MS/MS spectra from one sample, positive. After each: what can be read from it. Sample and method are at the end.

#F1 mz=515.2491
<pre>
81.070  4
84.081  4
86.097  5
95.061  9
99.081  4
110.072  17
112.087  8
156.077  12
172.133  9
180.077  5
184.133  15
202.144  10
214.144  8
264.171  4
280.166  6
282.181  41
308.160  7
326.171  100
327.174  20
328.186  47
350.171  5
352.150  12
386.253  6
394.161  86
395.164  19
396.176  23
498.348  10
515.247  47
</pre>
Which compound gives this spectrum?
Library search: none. No formula scored well. By mass alone: 156.077 C6H10N3O2+, 112.087 C5H10N3+, 110.072 C5H8N3+, 95.061 C5H7N2+, 86.097 C5H12N+. Commonly read as 110.072 (histidine immonium), though other structures fit. Eluted at 3.3 min.

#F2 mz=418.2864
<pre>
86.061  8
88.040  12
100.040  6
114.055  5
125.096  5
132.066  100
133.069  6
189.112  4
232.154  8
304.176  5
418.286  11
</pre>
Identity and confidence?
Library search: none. No formula scored well. By mass alone: 132.066 C5H10NO3+, 100.040 C4H6NO2+, 88.040 C3H6NO2+, 86.061 C4H8NO+. Eluted at 3.3 min.

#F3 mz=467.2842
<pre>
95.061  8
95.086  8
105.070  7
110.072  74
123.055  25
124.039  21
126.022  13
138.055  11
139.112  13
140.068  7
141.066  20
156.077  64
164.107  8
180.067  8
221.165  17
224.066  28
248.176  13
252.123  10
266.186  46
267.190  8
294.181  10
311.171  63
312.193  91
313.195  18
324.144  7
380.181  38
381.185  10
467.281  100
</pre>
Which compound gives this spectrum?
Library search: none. No formula scored well. By mass alone: 156.077 C6H10N3O2+, 141.066 C6H9N2O2+, 139.112 C9H15O+, 138.055 C7H8NO2+, 124.039 C6H6NO2+, 123.055 C6H7N2O+, 110.072 C5H8N3+, 105.070 C8H9+, 95.086 C7H11+, 95.061 C5H7N2+. Commonly read as 110.072 (histidine immonium), though other structures fit. Eluted at 3.3 min.

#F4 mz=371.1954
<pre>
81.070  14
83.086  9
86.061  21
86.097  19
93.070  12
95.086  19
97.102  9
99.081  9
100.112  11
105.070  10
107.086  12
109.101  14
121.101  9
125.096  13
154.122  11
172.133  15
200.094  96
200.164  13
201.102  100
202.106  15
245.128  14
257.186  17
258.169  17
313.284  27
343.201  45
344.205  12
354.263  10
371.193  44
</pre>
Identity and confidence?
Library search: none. Candidate ion formulas, none certain: C21H27N2O4+, score 0.48. Losses from the precursor: CO to 343.201. By mass alone: 109.101 C8H13+, 107.086 C8H11+, 105.070 C8H9+, 100.112 C6H14N+, 99.081 C6H11O+, 97.102 C7H13+, 95.086 C7H11+, 93.070 C7H9+, 86.097 C5H12N+, 86.061 C4H8NO+, 83.086 C6H11+, 81.070 C6H9+. Commonly read as 86.097 (leucine or isoleucine immonium), though other structures fit. Eluted at 3.3 min.

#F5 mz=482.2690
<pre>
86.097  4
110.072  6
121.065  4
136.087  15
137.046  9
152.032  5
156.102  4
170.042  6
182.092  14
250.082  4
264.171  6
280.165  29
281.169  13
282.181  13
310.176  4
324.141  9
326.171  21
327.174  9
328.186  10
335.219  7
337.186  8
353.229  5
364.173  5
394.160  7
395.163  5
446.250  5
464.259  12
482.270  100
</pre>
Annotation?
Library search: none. No formula scored well. Losses from the precursor: H2O to 464.259, 2 H2O to 446.250. By mass alone: 137.046 C5H5N4O+, 136.087 C7H10N3+, 121.065 C8H9O+, 110.072 C5H8N3+, 86.097 C5H12N+. Commonly read as 110.072 (histidine immonium), though other structures fit. Eluted at 3.4 min.

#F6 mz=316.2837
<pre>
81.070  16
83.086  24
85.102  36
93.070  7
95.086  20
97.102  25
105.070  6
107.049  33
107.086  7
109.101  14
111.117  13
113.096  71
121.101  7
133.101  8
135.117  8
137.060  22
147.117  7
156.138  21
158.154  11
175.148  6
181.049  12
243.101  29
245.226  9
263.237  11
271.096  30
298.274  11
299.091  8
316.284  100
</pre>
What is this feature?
Tentative composition C18H38NO3+. A better scan would help confirm this. Estimated probability 0.73. Eluted at 3.4 min.
Peak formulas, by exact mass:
- 316.284 precursor
- 298.274 C18H36NO2+ (loss of H2O)
- 263.237 C18H31O+ (loss of 2 H2O + NH3)
- 245.226 C18H29+ (loss of H9NO3)
- 158.154 C9H20NO+ (loss of C9H18O2)
- 156.138 C9H18NO+ (loss of C9H20O2)
- 147.117 C11H15+ (loss of C7H23NO3)
- 113.096 C7H13O+
- 111.117 C8H15+
- 109.101 C8H13+
- 107.086 C8H11+
- 107.049 C7H7O+
- 105.070 C8H9+
- 97.102 C7H13+
- 95.086 C7H11+
- 93.070 C7H9+
- 85.102 C6H13+
- 83.086 C6H11+
- 81.070 C6H9+

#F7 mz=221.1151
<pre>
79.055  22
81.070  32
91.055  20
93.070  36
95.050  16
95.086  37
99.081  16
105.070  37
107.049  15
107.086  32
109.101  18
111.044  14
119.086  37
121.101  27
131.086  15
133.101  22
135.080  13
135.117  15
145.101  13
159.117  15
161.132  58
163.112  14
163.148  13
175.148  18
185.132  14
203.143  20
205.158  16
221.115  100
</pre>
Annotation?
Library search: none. No formula scored well. By mass alone: 161.132 C12H17+, 111.044 C6H7O2+, 109.101 C8H13+, 107.086 C8H11+, 99.081 C6H11O+, 95.086 C7H11+, 95.050 C6H7O+, 93.070 C7H9+, 81.070 C6H9+, 79.055 C6H7+. Eluted at 3.4 min.

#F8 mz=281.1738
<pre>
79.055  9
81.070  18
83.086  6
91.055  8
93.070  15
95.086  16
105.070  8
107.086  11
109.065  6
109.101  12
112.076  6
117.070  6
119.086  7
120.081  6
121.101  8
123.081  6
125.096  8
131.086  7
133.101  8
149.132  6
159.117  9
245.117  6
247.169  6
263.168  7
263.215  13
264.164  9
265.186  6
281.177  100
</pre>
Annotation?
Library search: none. No formula scored well. Losses from the precursor: C5H8O4 to 149.132. By mass alone: 159.117 C12H15+, 149.132 C11H17+, 131.086 C10H11+, 123.081 C8H11O+, 120.081 C8H10N+, 119.086 C9H11+, 117.070 C9H9+, 109.101 C8H13+, 109.065 C7H9O+, 107.086 C8H11+, 105.070 C8H9+, 95.086 C7H11+, 93.070 C7H9+, 91.055 C7H7+, 83.086 C6H11+, 81.070 C6H9+, 79.055 C6H7+. Commonly read as 120.081 (phenylalanine immonium), 91.055 (benzyl or tropylium), though other structures fit. Eluted at 3.4 min.

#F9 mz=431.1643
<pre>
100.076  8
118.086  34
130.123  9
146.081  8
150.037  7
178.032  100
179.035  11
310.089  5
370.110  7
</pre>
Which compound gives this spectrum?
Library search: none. Candidate ion formulas, none certain: C22H27N2O5S+, score 0.09. By mass alone: 146.081 C6H12NO3+, 130.123 C7H16NO+, 118.086 C5H12NO2+, 100.076 C5H10NO+. Eluted at 3.4 min.

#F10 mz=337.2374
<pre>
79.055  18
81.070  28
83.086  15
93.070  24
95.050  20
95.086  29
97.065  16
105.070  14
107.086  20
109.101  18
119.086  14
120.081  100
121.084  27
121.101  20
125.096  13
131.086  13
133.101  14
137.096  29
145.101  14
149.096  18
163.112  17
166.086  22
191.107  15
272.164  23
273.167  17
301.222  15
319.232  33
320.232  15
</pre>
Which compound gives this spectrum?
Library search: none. No formula scored well. By mass alone: 145.101 C11H13+, 137.096 C9H13O+, 131.086 C10H11+, 120.081 C8H10N+, 119.086 C9H11+, 109.101 C8H13+, 107.086 C8H11+, 105.070 C8H9+, 97.065 C6H9O+, 95.086 C7H11+, 95.050 C6H7O+, 93.070 C7H9+, 83.086 C6H11+, 81.070 C6H9+, 79.055 C6H7+. Commonly read as 120.081 (phenylalanine immonium), though other structures fit. Eluted at 3.5 min.

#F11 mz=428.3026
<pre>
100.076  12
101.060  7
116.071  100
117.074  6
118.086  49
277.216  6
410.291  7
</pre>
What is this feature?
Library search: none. No formula scored well. By mass alone: 118.086 C5H12NO2+, 116.071 C5H10NO2+, 101.060 C5H9O2+, 100.076 C5H10NO+. Eluted at 3.5 min.

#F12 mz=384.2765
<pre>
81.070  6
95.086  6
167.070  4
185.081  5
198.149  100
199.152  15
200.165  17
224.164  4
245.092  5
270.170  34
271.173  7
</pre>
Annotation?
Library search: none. No formula scored well. By mass alone: 95.086 C7H11+, 81.070 C6H9+. Eluted at 3.5 min.

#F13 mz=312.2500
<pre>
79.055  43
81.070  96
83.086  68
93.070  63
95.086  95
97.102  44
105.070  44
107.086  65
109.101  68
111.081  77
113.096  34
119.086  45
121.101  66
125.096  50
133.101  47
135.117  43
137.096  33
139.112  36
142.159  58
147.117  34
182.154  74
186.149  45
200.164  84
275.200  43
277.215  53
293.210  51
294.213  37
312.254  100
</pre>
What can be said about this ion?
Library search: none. No formula scored well. By mass alone: 142.159 C9H20N+, 111.081 C7H11O+, 109.101 C8H13+, 107.086 C8H11+, 105.070 C8H9+, 97.102 C7H13+, 95.086 C7H11+, 93.070 C7H9+, 83.086 C6H11+, 81.070 C6H9+, 79.055 C6H7+. Eluted at 3.5 min.

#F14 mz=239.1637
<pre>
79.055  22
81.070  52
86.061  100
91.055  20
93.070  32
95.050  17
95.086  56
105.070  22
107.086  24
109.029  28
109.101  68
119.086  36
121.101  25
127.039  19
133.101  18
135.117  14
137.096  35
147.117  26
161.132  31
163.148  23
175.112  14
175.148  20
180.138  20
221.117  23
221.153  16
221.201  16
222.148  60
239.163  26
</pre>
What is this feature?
Tentative composition C14H23O3+. Estimated probability 0.87. Eluted at 3.5 min.
Peak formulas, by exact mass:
- 239.163 precursor
- 175.148 C13H19+ (loss of CH2O2 + H2O)
- 175.112 C12H15O+ (loss of C2H8O2)
- 163.148 C12H19+ (loss of C2H4O3)
- 161.132 C12H17+ (loss of C2H6O3)
- 147.117 C11H15+ (loss of C3H8O3)
- 137.096 C9H13O+ (loss of C5H10O2)
- 127.039 C6H7O3+ (loss of C8H16)
- 119.086 C9H11+ (loss of C5H12O3)
- 109.101 C8H13+ (loss of C6H10O3)
- 109.029 C6H5O2+ (loss of C8H18O)
- 107.086 C8H11+ (loss of C6H12O3)
- 105.070 C8H9+ (loss of C6H14O3)
- 95.086 C7H11+ (loss of C7H12O3)
- 95.050 C6H7O+ (loss of C8H16O2)
- 93.070 C7H9+ (loss of C7H14O3)
- 91.055 C7H7+ (loss of C7H16O3)
- 81.070 C6H9+ (loss of C8H14O3)
- 79.055 C6H7+ (loss of C8H16O3)

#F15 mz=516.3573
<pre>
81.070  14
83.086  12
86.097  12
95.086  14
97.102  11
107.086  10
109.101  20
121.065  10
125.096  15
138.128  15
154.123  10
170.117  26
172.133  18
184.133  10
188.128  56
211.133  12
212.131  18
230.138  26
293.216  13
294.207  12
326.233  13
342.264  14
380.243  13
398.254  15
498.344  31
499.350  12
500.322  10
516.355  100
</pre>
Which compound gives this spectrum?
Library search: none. No formula scored well. By mass alone: 138.128 C9H16N+, 121.065 C8H9O+, 109.101 C8H13+, 107.086 C8H11+, 97.102 C7H13+, 95.086 C7H11+, 86.097 C5H12N+, 83.086 C6H11+, 81.070 C6H9+. Commonly read as 86.097 (leucine or isoleucine immonium), though other structures fit. Eluted at 3.5 min.

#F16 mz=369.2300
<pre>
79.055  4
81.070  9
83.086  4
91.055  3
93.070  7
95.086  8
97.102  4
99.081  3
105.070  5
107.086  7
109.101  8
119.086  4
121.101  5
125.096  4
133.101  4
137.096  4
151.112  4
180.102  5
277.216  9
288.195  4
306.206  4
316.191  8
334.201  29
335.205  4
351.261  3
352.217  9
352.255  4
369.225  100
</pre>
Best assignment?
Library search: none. No formula scored well. By mass alone: 151.112 C10H15O+, 137.096 C9H13O+, 119.086 C9H11+, 109.101 C8H13+, 107.086 C8H11+, 105.070 C8H9+, 99.081 C6H11O+, 97.102 C7H13+, 95.086 C7H11+, 93.070 C7H9+, 91.055 C7H7+, 83.086 C6H11+, 81.070 C6H9+, 79.055 C6H7+. Eluted at 3.6 min.

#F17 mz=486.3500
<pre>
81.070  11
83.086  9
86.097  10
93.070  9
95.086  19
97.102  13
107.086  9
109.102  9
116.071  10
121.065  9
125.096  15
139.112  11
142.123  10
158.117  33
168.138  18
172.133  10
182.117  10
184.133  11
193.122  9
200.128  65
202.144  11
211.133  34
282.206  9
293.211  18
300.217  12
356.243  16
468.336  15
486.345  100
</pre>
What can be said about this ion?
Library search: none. No formula scored well. By mass alone: 139.112 C9H15O+, 121.065 C8H9O+, 116.071 C5H10NO2+, 109.102 C8H13+, 107.086 C8H11+, 97.102 C7H13+, 95.086 C7H11+, 93.070 C7H9+, 86.097 C5H12N+, 83.086 C6H11+, 81.070 C6H9+. Commonly read as 86.097 (leucine or isoleucine immonium), though other structures fit. Eluted at 3.6 min.

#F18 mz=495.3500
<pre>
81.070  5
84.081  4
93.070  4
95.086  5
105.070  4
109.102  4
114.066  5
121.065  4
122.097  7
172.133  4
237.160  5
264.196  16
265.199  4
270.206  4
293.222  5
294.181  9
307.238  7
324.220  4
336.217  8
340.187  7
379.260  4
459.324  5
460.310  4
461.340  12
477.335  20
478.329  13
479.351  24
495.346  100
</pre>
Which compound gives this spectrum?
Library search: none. No formula scored well. By mass alone: 122.097 C8H12N+, 121.065 C8H9O+, 114.066 C4H8N3O+, 109.102 C8H13+, 105.070 C8H9+, 95.086 C7H11+, 93.070 C7H9+, 84.081 C5H10N+, 81.070 C6H9+. Commonly read as 84.081 (lysine or pipecolate immonium), though other structures fit. Eluted at 3.6 min.

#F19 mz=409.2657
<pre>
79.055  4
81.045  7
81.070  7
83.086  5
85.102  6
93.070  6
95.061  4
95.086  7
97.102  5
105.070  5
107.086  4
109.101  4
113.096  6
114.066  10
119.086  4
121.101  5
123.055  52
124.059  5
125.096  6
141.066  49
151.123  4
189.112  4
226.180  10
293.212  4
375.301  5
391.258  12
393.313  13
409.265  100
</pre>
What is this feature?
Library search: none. No formula scored well. By mass alone: 151.123 C9H15N2+, 141.066 C6H9N2O2+, 123.055 C6H7N2O+, 119.086 C9H11+, 114.066 C4H8N3O+, 113.096 C7H13O+, 109.101 C8H13+, 107.086 C8H11+, 105.070 C8H9+, 97.102 C7H13+, 95.086 C7H11+, 95.061 C5H7N2+, 93.070 C7H9+, 85.102 C6H13+, 83.086 C6H11+, 81.070 C6H9+, 81.045 C4H5N2+, 79.055 C6H7+. Eluted at 3.7 min.

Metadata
Source given for the study: Homo sapiens
Mass spectrometer: Q Exactive
Preparation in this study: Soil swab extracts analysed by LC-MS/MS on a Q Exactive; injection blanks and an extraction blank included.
Time: 18 days since placement
Treatment: corpse decomposition
Health: post rupture
Material: soil beneath corpse left hip
Setting: pine forest
Title: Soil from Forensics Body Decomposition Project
